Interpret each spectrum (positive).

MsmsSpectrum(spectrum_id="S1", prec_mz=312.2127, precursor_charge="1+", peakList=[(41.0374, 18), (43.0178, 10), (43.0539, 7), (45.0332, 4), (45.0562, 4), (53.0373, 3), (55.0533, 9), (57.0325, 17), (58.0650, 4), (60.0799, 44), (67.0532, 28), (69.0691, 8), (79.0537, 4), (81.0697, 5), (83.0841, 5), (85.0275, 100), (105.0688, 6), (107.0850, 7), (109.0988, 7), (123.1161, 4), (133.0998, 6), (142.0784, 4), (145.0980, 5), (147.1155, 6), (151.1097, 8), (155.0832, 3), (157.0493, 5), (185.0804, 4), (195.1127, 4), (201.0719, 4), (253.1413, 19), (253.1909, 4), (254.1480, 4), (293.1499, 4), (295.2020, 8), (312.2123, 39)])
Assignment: Mass differences fit C3H9N to 253.1413. Small ions: 69.0691 C5H9+, 60.0799 C3H10N+, 57.0325 C3H5O+, 55.0533 C4H7+, 43.0539 C3H7+, 43.0178 C2H3O+, 41.0374 C3H5+. Eluted at 8.7 min. CE 20.

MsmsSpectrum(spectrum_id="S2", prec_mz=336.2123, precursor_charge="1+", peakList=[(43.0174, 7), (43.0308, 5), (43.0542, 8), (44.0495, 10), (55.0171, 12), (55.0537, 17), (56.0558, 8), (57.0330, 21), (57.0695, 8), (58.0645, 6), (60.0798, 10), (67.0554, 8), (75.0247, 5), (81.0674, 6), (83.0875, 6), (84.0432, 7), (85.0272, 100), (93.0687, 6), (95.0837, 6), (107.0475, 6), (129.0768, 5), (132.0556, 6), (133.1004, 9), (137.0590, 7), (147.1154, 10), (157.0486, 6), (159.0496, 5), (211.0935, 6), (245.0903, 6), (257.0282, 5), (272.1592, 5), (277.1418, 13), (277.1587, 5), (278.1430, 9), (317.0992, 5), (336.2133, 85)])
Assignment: Ion formula probably C19H30NO4+. This scan alone may not settle the call. Eluted at 8.8 min. CE 20.
Annotated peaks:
- 43.0174 = C2H3O+
- 43.0542 = C3H7+
- 44.0495 = C2H6N+
- 55.0171 = C3H3O+
- 55.0537 = C4H7+
- 57.0330 = C3H5O+
- 57.0695 = C4H9+
- 58.0645 = C3H8N+
- 60.0798 = C3H10N+
- 67.0554 = C5H7+
- 84.0432 = C4H6NO+
- 85.0272 = C4H5O2+
- 93.0687 = C7H9+
- 95.0837 = C7H11+
- 107.0475 = C7H7O+
- 133.1004 = C10H13+
- 137.0590 = C8H9O2+
- 147.1154 = C11H15+
- 157.0486 = C7H9O4+
- 211.0935 = C11H15O4+
- 277.1418 = C16H21O4+ loss of C3H9N
- 336.2133 = C19H30NO4+ precursor

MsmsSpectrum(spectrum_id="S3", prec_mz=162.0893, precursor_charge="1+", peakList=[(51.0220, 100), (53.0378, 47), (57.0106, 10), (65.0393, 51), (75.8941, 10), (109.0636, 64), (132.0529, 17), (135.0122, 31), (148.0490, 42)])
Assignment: Candidate ion formulas, none certain: C10H12NO+ 0.74. Top candidate: [M+H]+ of C10H11NO. If C10H12NO+: assigned ions: 109.0636 C7H9O+, 65.0393 C5H5+, 53.0378 C4H5+, 51.0220 C4H3+. Eluted at 8.2 min. CE 20.

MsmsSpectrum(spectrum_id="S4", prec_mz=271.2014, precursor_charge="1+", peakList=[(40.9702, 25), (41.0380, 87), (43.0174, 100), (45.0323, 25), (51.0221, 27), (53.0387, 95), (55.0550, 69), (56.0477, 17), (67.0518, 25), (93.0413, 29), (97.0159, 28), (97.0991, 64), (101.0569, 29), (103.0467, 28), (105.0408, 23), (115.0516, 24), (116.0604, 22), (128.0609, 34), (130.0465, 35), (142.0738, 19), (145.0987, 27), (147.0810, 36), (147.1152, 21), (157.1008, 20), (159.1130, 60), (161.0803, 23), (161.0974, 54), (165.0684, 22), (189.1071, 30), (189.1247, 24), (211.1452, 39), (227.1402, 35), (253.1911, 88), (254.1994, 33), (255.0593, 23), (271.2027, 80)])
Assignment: Mass differences fit H2O to 253.1911. Small ions: 97.0991 C7H13+, 56.0477 C3H6N+, 55.0550 C4H7+, 45.0323 C2H5O+, 43.0174 C2H3O+, 41.0380 C3H5+. Candidate ion formulas, none certain: C14H27N2O3+ 0.34. The spectrum may be mixed. Eluted at 8.4 min. CE 20.

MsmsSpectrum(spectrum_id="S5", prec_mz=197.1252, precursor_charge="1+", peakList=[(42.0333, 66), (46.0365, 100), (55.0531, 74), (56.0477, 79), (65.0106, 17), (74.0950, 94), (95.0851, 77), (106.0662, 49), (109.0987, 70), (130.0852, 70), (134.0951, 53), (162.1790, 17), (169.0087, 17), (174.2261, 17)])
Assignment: Ion formula probably C10H17N2O2+. This scan alone may not settle the call. Eluted at 8.7 min. CE 20.
Annotated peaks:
- 42.0333 = C2H4N+
- 55.0531 = C4H7+
- 56.0477 = C3H6N+
- 74.0950 = C4H12N+
- 95.0851 = C7H11+
- 106.0662 = C7H8N+ loss of C3H9NO2
- 109.0987 = C8H13+ loss of C2H4N2O2
- 130.0852 = C6H12NO2+ loss of C4H5N
- 134.0951 = C9H12N+ loss of CH5NO2

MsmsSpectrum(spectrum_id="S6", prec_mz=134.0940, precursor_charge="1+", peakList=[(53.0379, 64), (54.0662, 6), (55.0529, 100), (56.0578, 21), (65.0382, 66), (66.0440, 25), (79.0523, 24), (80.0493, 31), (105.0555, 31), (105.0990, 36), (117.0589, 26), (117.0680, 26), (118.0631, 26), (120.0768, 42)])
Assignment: Composition C9H12N+; not identified further. This scan alone may not settle the call. Eluted at 8.7 min. CE 20.
Annotated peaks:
- 53.0379 = C4H5+ loss of C5H7N
- 55.0529 = C4H7+ loss of C5H5N
- 65.0382 = C5H5+ loss of C4H7N
- 79.0523 = C6H7+ loss of C3H5N
- 80.0493 = C5H6N+ loss of C4H6
- 117.0680 = C9H9+ loss of NH3
- 118.0631 = C8H8N+ loss of CH4

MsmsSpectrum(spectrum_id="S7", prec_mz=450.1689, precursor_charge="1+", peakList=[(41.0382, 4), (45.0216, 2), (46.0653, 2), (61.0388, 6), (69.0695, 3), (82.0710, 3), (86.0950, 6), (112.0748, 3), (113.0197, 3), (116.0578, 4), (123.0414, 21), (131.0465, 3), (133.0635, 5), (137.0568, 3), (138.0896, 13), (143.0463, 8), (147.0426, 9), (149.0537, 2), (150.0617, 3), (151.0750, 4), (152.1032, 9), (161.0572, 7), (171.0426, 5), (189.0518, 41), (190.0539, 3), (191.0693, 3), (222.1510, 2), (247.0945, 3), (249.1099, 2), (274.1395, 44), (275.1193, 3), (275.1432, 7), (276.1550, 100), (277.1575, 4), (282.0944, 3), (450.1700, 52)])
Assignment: Ion formula probably C22H28NO9+. This scan alone may not settle the call. Eluted at 8.7 min. CE 20.

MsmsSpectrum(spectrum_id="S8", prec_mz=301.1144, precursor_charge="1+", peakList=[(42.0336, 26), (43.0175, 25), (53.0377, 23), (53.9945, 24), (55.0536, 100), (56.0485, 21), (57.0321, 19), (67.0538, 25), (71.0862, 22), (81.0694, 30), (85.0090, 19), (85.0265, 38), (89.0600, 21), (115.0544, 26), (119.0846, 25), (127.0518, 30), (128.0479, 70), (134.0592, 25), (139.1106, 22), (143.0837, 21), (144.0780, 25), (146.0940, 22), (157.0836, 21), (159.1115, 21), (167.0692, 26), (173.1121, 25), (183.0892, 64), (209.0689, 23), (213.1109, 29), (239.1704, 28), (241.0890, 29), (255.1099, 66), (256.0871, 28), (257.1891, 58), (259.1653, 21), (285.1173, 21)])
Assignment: Mass differences fit CH2O2 to 255.1099. Small ions: 89.0600 C4H9O2+, 71.0862 C5H11+, 57.0321 C3H5O+, 56.0485 C3H6N+, 55.0536 C4H7+, 43.0175 C2H3O+, 42.0336 C2H4N+. Often a marker: 89.0600 (polyethylene glycol unit); isomers are possible. Candidate ion formulas, none certain: C16H17N2O4+ 0.42. Eluted at 8.3 min. CE 20.

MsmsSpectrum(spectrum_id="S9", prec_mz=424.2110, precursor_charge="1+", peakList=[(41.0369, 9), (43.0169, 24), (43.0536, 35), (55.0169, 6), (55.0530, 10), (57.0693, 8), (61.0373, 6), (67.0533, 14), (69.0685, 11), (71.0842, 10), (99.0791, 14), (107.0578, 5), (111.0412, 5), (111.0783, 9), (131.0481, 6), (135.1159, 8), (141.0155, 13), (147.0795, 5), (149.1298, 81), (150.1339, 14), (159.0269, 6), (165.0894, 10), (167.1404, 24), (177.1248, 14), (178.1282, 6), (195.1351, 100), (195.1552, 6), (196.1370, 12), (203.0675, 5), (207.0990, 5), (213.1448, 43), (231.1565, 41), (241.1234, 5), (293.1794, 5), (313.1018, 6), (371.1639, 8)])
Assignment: Ion C18H34NO10+, likely [M+NH4]+ of C18H30O10; structure open. This scan alone may not settle the call. Eluted at 8.4 min. CE 20.
Annotated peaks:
- 41.0369 = C3H5+
- 43.0169 = C2H3O+
- 43.0536 = C3H7+
- 55.0169 = C3H3O+
- 55.0530 = C4H7+
- 57.0693 = C4H9+
- 67.0533 = C5H7+
- 69.0685 = C5H9+
- 71.0842 = C5H11+
- 99.0791 = C6H11O+
- 111.0783 = C7H11O+
- 131.0481 = C9H7O+
- 135.1159 = C10H15+
- 147.0795 = C10H11O+
- 159.0269 = C6H7O5+
- 165.0894 = C10H13O2+
- 167.1404 = C11H19O+
- 177.1248 = C12H17O+
- 195.1351 = C12H19O2+
- 203.0675 = C12H11O3+
- 207.0990 = C12H15O3+
- 231.1565 = C12H23O4+
- 371.1639 = C18H27O8+ loss of 2 H2O + NH3

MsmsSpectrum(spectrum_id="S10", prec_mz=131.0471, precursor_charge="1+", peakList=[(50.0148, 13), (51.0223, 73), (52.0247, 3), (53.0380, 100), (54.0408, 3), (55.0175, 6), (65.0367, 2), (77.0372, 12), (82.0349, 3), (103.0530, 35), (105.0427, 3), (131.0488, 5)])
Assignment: Composition C9H7O+; not identified further. Possibly formed in the source. Eluted at 8.6 min. CE 20.
Annotated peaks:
- 51.0223 = C4H3+ loss of C5H4O
- 55.0175 = C3H3O+ loss of C6H4
- 77.0372 = C6H5+ loss of C3H2O
- 103.0530 = C8H7+ loss of CO
- 131.0488 = C9H7O+ precursor

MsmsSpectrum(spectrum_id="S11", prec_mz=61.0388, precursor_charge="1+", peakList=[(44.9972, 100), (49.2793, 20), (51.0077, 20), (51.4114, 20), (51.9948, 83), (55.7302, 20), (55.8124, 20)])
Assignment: Ion formula probably CH5N2O+. Eluted at 8.5 min. CE 20.

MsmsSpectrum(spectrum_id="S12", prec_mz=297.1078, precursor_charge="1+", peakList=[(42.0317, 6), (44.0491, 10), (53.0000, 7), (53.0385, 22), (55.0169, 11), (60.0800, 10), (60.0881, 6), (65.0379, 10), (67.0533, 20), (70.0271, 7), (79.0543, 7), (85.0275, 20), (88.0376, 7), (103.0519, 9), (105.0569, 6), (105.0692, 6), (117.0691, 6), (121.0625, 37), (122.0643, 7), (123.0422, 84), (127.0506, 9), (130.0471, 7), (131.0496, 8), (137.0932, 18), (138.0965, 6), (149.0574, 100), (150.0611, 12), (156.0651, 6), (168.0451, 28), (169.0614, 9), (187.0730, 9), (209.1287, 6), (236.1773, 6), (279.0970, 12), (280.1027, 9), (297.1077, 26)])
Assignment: Ion formula probably C18H17O4+. This scan alone may not settle the call. Eluted at 8.3 min. CE 20.
Annotated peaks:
- 53.0385 = C4H5+
- 55.0169 = C3H3O+
- 65.0379 = C5H5+
- 67.0533 = C5H7+
- 79.0543 = C6H7+
- 85.0275 = C4H5O2+
- 103.0519 = C8H7+
- 105.0692 = C8H9+
- 117.0691 = C9H9+
- 121.0625 = C8H9O+
- 123.0422 = C7H7O2+
- 131.0496 = C9H7O+
- 149.0574 = C9H9O2+
- 187.0730 = C12H11O2+
- 279.0970 = C18H15O3+ loss of H2O
- 297.1077 = C18H17O4+ precursor

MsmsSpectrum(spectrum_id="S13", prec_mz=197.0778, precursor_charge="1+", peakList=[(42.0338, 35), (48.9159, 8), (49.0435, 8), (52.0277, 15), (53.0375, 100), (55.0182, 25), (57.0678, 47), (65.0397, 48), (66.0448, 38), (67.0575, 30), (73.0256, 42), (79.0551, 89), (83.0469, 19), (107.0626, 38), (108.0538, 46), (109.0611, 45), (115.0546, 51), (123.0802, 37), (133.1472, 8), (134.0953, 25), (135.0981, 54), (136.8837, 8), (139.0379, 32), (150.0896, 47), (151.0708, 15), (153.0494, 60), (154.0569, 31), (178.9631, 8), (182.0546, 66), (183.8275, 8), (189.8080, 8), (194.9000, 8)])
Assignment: Composition C10H13O4+; not identified further. This scan alone may not settle the call. Eluted at 8.2 min. CE 20.
Annotated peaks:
- 53.0375 = C4H5+
- 55.0182 = C3H3O+
- 57.0678 = C4H9+
- 65.0397 = C5H5+
- 79.0551 = C6H7+
- 83.0469 = C5H7O+
- 115.0546 = C9H7+ loss of CH6O4
- 123.0802 = C8H11O+ loss of C2H2O3
- 139.0379 = C7H7O3+ loss of C3H6O
Possible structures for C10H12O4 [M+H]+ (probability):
- 2,4,5-Trimethoxybenzaldehyde, COc1cc(OC)c(OC)cc1C=O, p=0.07
- p-Benzoquinone, 2,5-dimethoxy-3,6-dimethyl-, COC1=C(C)C(=O)C(OC)=C(C)C1=O, p=0.05
- 4,5-dimethoxy-3,6-dimethylcyclohexa-3,5-diene-1,2-dione, COC1=C(C)C(=O)C(=O)C(C)=C1OC, p=0.04
- Aurantiogliocladin, COC1=C(OC)C(=O)C(C)=C(C)C1=O, p=0.03
- other, p=0.81

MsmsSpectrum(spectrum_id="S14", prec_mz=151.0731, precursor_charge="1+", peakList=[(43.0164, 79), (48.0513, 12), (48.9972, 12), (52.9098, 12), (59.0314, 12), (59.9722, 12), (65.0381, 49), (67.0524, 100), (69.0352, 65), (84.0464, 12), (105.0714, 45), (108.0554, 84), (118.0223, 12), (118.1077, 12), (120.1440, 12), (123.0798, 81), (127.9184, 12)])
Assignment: Composition C9H11O2+; not identified further. This scan alone may not settle the call. Eluted at 8.6 min. CE 20.
Annotated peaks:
- 43.0164 = C2H3O+
- 65.0381 = C5H5+ loss of C4H6O2
- 67.0524 = C5H7+ loss of C4H4O2
- 123.0798 = C8H11O+ loss of CO

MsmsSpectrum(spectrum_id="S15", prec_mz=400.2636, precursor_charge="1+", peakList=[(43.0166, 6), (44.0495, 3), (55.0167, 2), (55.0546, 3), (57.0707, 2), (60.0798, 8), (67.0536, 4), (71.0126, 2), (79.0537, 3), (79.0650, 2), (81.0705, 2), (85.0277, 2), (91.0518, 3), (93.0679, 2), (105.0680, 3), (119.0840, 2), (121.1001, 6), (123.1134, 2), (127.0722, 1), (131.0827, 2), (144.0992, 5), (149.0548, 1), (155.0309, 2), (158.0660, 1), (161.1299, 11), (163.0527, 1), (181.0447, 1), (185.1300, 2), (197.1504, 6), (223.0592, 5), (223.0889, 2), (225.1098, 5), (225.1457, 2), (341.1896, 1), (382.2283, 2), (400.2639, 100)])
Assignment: Ion formula probably C21H38NO6+. This scan alone may not settle the call. Eluted at 8.2 min. CE 20.
Annotated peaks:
- 43.0166 = C2H3O+
- 44.0495 = C2H6N+
- 55.0167 = C3H3O+
- 55.0546 = C4H7+
- 57.0707 = C4H9+
- 60.0798 = C3H10N+
- 67.0536 = C5H7+
- 71.0126 = C3H3O2+
- 79.0537 = C6H7+
- 81.0705 = C6H9+
- 85.0277 = C4H5O2+
- 93.0679 = C7H9+
- 105.0680 = C8H9+
- 119.0840 = C9H11+
- 121.1001 = C9H13+
- 161.1299 = C12H17+
- 163.0527 = C13H7+
- 185.1300 = C14H17+
- 197.1504 = C12H21O2+
- 225.1098 = C12H17O4+
- 225.1457 = C13H21O3+
- 400.2639 = C21H38NO6+ precursor

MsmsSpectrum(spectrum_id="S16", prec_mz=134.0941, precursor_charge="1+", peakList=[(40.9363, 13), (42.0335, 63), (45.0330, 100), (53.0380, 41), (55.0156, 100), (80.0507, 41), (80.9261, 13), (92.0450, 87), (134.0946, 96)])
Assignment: Composition C9H12N+; not identified further. This scan alone may not settle the call. Some main peaks are unassigned, so the spectrum may be mixed. Eluted at 8.2 min. CE 20.

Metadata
Species: Homo sapiens
Mass spectrometer: Bruker TIMS tof MS
Study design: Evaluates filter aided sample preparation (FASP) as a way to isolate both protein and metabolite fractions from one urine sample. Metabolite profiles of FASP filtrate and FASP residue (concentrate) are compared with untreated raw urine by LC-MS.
Sample metadata: material: urine; extract: FASP filtrate; chromatography: Reversed phase; Bruker Intensity Solo 1.8 C18-2 (2.1 × 100 mm 1.8 μm 90 Å); sample source: Urine; factor: Metabolite peak Area
Title: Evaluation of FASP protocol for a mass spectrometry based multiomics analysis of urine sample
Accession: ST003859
